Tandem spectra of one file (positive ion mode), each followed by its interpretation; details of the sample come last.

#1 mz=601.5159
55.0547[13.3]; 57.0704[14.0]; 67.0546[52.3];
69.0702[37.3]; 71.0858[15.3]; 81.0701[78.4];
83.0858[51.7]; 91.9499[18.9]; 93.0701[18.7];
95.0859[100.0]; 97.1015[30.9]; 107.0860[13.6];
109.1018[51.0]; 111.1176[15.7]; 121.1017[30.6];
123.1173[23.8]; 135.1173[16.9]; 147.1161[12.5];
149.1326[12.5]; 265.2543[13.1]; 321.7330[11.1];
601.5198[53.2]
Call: Likely formula C39H70O5 ([M+H-H2O]+, ion C39H69O4+). Class: Glycerolipids. Confidence 0.89. RT = 774 s CE 27.5.
Assigned peaks: 55.0547: C4H7+; 57.0704: C4H9+; 67.0546: C5H7+; 69.0702: C5H9+; 71.0858: C5H11+; 81.0701: C6H9+; 83.0858: C6H11+; 93.0701: C7H9+; 95.0859: C7H11+; 97.1015: C7H13+; 107.0860: C8H11+; 109.1018: C8H13+; 111.1176: C8H15+; 121.1017: C9H13+; 123.1173: C9H15+; 135.1173: C10H15+; 147.1161: C11H15+; 149.1326: C11H17+; 265.2543: C18H33O+; 601.5198: C39H69O4+ (precursor)

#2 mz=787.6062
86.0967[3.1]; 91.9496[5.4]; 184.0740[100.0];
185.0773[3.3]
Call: Ion formula C44H85NO8P+; adduct and structure open. Class: Glycerophospholipids. What was isolated is the M+1 isotope of that ion. Confidence 0.91. RT = 777 s CE 27.5.

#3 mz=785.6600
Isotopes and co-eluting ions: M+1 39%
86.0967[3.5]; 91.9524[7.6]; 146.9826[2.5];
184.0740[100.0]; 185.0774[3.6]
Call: Likely the lipid SM 40:2;O2 (C45H89N2O6P, [M+H]+). Confidence 0.89. RT = 779 s CE 27.5.
Assigned peaks: 184.0740: C5H15NO4P+

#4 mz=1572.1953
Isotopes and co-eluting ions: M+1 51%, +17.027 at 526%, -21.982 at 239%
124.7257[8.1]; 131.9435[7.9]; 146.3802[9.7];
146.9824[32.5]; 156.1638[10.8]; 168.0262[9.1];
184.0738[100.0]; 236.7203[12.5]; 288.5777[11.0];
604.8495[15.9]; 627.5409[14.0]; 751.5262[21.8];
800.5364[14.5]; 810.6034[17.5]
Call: Ion formula C88H169N2O16P2+; adduct and structure open. Another ion of the same compound would help confirm this. Some main peaks are unassigned, so the spectrum may be mixed. RT = 780 s CE 27.5.

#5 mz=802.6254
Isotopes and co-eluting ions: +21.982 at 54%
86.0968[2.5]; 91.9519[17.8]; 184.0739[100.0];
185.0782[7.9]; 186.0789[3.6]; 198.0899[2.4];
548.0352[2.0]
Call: Ion formula probably C45H87NO8P+. RT = 781 s CE 27.5.

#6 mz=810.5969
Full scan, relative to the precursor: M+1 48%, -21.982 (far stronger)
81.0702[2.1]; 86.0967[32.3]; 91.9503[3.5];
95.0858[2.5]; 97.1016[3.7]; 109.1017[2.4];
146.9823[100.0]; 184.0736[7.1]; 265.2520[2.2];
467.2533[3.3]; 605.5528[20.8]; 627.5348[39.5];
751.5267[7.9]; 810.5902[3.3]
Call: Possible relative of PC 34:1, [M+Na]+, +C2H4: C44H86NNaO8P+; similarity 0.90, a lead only. Small ions: 86.0967 C5H12N+. RT = 785 s CE 27.5.

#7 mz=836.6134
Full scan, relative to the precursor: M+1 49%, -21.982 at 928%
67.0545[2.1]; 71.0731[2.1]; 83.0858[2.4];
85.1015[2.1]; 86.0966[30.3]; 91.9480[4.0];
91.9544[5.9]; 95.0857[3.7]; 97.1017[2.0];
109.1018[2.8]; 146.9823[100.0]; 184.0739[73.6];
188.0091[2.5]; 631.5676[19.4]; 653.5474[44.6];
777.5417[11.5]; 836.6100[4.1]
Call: Likely formula C46H88NO8P ([M+Na]+, ion C46H88NNaO8P+). Class: Glycerophospholipids. Confidence 0.85. RT = 786 s CE 27.5.
Assigned peaks: 86.0966: C5H12N+; 146.9823: C2H5NaO4P+; 777.5417: C43H79NaO8P+ (loss of C3H9N); 836.6100: C46H88NNaO8P+ (precursor)

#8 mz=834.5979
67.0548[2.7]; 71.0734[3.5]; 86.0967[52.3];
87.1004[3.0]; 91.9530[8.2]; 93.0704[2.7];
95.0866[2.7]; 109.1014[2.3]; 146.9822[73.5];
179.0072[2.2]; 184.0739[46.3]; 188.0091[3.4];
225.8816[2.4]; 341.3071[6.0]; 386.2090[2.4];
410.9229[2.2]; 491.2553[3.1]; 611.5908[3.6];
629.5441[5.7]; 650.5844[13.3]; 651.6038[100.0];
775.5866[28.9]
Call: Tentatively the lipid PC 40:6 (C48H84NO8P, [M+H]+). Confidence 0.64. The spectrum may be mixed. RT = 786 s CE 27.5.
Assigned peaks: 86.0967: C5H12N+; 184.0739: C5H15NO4P+; 341.3071: C21H41O3+

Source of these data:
Organism: Mus musculus
Instrument: Thermo Q Exactive Orbitrap
This injection: material: blood plasma; treatment: vehicle; medium: linoleic acid-enriched diet; sample source: Plasma; chromatography: Reversed phase; Thermo Acclaim C30 (150 x 2.1mm,3um)
Dataset: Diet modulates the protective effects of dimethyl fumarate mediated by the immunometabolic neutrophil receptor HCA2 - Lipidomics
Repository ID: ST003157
